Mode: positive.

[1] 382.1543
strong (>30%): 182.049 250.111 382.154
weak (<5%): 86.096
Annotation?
Ion C16H24N5O4S+, likely [M+H]+ of C16H23N5O4S; structure open. Retention 515 s.
Structure candidates for C16H23N5O4S [M+H]+, most likely first: CSc1nc(NCC=C(C)C)c2ncn(C3OC(CO)C(O)C3O)c2n1 42%; CSc1nc(NC=CC(C)C)c2ncn(C3OC(CO)C(O)C3O)c2n1 10%; CSc1nc2c(NCC=C(C)C)ncnc2n1C1OC(CO)C(O)C1O 5%; not listed 43%

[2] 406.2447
strong (>30%): 136.062 [C5H6N5+] 152.056 [C5H6N5O+] 404.265 406.245 [C20H32N5O4+ precursor]
medium (5-30%): 97.102 [C7H13+] 387.239
weak (<5%): 81.070 95.086 114.127 [C7H16N+]
Annotation?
Ion C20H32N5O4+, likely [M+H]+ of C20H31N5O4; structure open. A better scan would help confirm this. Retention 524 s.
Structure candidates for C20H31N5O4 [M+H]+, most likely first: O=C(O)CCCCCCCCCCCCCC(=O)Nc1nc2[nH]cnc2c(=O)[nH]1 (in silico) 18%; not listed 82%

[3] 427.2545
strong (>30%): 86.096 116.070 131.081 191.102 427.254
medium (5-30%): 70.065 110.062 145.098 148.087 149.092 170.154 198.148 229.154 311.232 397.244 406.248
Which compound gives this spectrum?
Candidate ion formulas, none certain: C20H35N4O6+ (score 0.16, explains 91%). By mass alone: 131.081 C5H11N2O2+, 116.070 C5H10NO2+, 86.096 C5H12N+, 70.065 C4H8N+. Retention 545 s.

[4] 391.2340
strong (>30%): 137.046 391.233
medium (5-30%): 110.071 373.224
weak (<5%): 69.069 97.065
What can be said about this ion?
Candidate ion formulas, none certain: C20H31N4O4+ (score 0.55, explains 100%). Top candidate: [M+H]+ of C20H30N4O4. If C20H31N4O4+: peaks explained: 373.224 C20H29N4O3+, 137.046 C5H5N4O+, 110.071 C5H8N3+. Retention 551 s.

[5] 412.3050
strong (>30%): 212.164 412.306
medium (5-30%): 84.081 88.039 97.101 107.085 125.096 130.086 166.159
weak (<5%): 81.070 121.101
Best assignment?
Candidate ion formulas, none certain: C23H42NO5+ (score 0.85, explains 100%). If C23H42NO5+: main product ions: 212.164 C12H22NO2+, 166.159 C11H20N+, 130.086 C6H12NO2+, 125.096 C8H13O+, 107.085 C8H11+, 97.101 C7H13+, 88.039 C3H6NO2+, 84.081 C5H10N+, 81.070 C6H9+. Retention 558 s.

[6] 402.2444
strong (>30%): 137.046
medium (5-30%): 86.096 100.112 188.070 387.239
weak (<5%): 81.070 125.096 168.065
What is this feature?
By mass alone: 100.112 C6H14N+, 86.096 C5H12N+. Retention 569 s.

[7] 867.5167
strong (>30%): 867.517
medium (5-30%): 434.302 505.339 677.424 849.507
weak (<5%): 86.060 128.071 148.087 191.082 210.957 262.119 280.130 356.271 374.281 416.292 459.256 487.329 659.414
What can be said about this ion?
Precursor loses H2O to 849.507. By mass alone: 128.071 C6H10NO2+, 86.060 C4H8NO+. Retention 572 s.

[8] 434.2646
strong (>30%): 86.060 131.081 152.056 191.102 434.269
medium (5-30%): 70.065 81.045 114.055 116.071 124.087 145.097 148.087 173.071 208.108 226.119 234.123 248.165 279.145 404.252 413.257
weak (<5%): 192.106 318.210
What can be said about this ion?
By mass alone: 145.097 C6H13N2O2+, 131.081 C5H11N2O2+, 116.071 C5H10NO2+, 114.055 C5H8NO2+, 86.060 C4H8NO+, 81.045 C4H5N2+, 70.065 C4H8N+. Retention 573 s.

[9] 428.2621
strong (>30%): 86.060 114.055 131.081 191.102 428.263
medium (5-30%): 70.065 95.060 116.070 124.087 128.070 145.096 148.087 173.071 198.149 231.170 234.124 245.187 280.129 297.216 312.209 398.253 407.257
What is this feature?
Precursor loses CH2O to 398.253. By mass alone: 145.096 C6H13N2O2+, 131.081 C5H11N2O2+, 124.087 C6H10N3+, 116.070 C5H10NO2+, 114.055 C5H8NO2+, 95.060 C5H7N2+, 86.060 C4H8NO+, 70.065 C4H8N+. Retention 576 s.

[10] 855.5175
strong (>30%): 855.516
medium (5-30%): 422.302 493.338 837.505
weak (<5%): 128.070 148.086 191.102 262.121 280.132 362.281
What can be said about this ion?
Precursor loses H2O to 837.505. By mass alone: 148.086 C8H10N3+. Retention 576 s.

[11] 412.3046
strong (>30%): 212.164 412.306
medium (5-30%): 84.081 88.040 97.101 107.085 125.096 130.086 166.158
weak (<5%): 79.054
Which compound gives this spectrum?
Candidate ion formulas, none certain: C23H42NO5+ (score 0.82, explains 100%). If C23H42NO5+: fragments: 212.164 C12H22NO2+, 166.158 C11H20N+, 130.086 C6H12NO2+, 125.096 C8H13O+, 107.085 C8H11+, 97.101 C7H13+, 88.040 C3H6NO2+, 84.081 C5H10N+, 79.054 C6H7+. Retention 587 s.

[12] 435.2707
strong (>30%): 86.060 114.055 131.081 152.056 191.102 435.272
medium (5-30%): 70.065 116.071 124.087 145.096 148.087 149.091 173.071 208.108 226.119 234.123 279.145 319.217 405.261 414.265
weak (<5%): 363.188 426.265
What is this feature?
Precursor loses CH2O to 405.261. By mass alone: 145.096 C6H13N2O2+, 131.081 C5H11N2O2+, 124.087 C6H10N3+, 116.071 C5H10NO2+, 114.055 C5H8NO2+, 86.060 C4H8NO+, 70.065 C4H8N+. Retention 602 s.

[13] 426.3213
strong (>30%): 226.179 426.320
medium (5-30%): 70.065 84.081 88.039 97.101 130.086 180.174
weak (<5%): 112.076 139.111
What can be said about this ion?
Candidate ion formulas, none certain: C24H44NO5+ (score 0.89, explains 100%). If C24H44NO5+: assigned ions: 226.179 C13H24NO2+, 180.174 C12H22N+, 139.111 C9H15O+, 97.101 C7H13+. Retention 607 s.

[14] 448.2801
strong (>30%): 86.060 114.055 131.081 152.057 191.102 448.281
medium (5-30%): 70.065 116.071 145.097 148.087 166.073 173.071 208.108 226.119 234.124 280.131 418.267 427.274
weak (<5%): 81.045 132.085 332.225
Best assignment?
By mass alone: 148.087 C8H10N3+, 145.097 C6H13N2O2+, 131.081 C5H11N2O2+, 116.071 C5H10NO2+, 114.055 C5H8NO2+, 86.060 C4H8NO+, 70.065 C4H8N+. Retention 622 s.

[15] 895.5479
strong (>30%): 895.548 [C43H75N8O12+ precursor]
medium (5-30%): 462.333 533.370 705.455 877.539 [C43H73N8O11+ (H2O lost)]
weak (<5%): 86.060 [C4H8NO+] 128.071 [C6H10NO2+] 148.086 [C8H10N3+] 191.083 [C10H11N2O2+] 226.117 262.119 [C13H16N3O3+] 280.130 363.188 384.301 [C24H38N3O+] 402.310 418.342 444.321 [C26H42N3O3+] 487.364 515.359 624.299 859.525 [C43H71N8O10+ (2 H2O lost)]
What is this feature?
Tentatively Pseudoalteropeptide A, CCCCCCC=CCCCCCCCC(=O)NC(Cc1cnc[nH]1)C(O)CC(O)CC(=O)NC(C)C(=O)NC(CCCN(O)C(C)=O)C(=O)NC(CCCN(O)C(C)=O)C(=O)O or a related isomer (C43H74N8O12, [M+H]+). Retention 626 s.
Structure candidates for C43H74N8O12 [M+H]+, most likely first: Pseudoalteropeptide A, CCCCCCC=CCCCCCCCC(=O)NC(Cc1cnc[nH]1)C(O)CC(O)CC(=O)NC(C)C(=O)NC(CCCN(O)C(C)=O)C(=O)NC(CCCN(O)C(C)=O)C(=O)O 63%; not listed 37%

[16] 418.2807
strong (>30%): 136.062 [C5H6N5+] 418.281 [C22H36N5O3+ precursor]
medium (5-30%): 125.096 [C8H13O+] 137.046 [C5H5N4O+]
weak (<5%): 81.070 83.086 97.101 107.086 109.101 119.035 251.201
Best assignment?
Ion C22H36N5O3+, likely [M+H]+ of C22H35N5O3; structure open. Retention 634 s.

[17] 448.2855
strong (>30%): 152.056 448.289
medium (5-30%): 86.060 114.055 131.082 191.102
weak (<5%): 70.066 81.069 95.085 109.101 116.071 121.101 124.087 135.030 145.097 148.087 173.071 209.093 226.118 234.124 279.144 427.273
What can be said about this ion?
By mass alone: 114.055 C5H8NO2+, 86.060 C4H8NO+. Retention 635 s.

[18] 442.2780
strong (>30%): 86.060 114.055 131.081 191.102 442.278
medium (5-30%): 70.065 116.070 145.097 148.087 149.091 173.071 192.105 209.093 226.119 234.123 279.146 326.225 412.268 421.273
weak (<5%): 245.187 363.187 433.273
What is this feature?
Precursor loses CH2O to 412.268. By mass alone: 148.087 C8H10N3+, 145.097 C6H13N2O2+, 131.081 C5H11N2O2+, 116.070 C5H10NO2+, 114.055 C5H8NO2+, 86.060 C4H8NO+, 70.065 C4H8N+. Retention 637 s.

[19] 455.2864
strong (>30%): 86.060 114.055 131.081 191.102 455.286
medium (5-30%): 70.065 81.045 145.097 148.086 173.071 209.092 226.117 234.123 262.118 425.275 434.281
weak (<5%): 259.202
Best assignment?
Candidate ion formulas, none certain: C22H39N4O6+ (score 0.13, explains 94%). By mass alone: 148.086 C8H10N3+, 145.097 C6H13N2O2+, 131.081 C5H11N2O2+, 114.055 C5H8NO2+, 86.060 C4H8NO+, 81.045 C4H5N2+, 70.065 C4H8N+. Retention 656 s.

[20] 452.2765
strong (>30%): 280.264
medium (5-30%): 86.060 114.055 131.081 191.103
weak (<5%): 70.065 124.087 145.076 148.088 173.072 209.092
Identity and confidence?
Candidate ion formulas, none certain: C23H38N3O6+ (score 0.14, explains 100%). By mass alone: 131.081 C5H11N2O2+, 114.055 C5H8NO2+, 86.060 C4H8NO+. Retention 663 s.

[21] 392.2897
strong (>30%): 110.071 [C5H8N3+] 156.076 [C6H10N3O2+] 392.289 [C22H38N3O3+ precursor]
medium (5-30%): 308.198 [C16H26N3O3+ (C6H12 lost)]
weak (<5%): 93.045 [C5H5N2+]
What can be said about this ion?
Ion C22H38N3O3+, likely [M+H]+ of C22H37N3O3; structure open. Class: Carboxylic acids and derivatives. Retention 704 s.

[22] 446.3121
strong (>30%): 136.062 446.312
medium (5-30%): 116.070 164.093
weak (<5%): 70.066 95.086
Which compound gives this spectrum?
By mass alone: 116.070 C5H10NO2+. Retention 705 s.

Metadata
Species: Pseudoalteromonas
MS platform: impact II
Preparation in this study: Cultures on agar or in broth extracted with 2:2:1 MeOH:EtOAc:H2O, wet or lyophilized; LC-MS/MS on a Bruker impact II QTOF.
This injection: strain: DL2-H1; extract: Wet; medium: agar
Study: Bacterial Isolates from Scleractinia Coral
